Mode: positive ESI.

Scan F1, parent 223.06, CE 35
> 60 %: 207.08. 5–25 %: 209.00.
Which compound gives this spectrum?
Reads as siloxane background ion. This scan alone may not settle the call. Observed at 1636 s.

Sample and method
Listed for the study as a whole: Allium tuberosum, Allium fistulosum x Allium tuberosum, Allium fistulosum, blank sample
Instrument: LTQ-FT (Thermo Fisher Scientific)
Sample: organism: Allium fistulosum; tissue: leaf; cultivar: Nissatonegi
Study: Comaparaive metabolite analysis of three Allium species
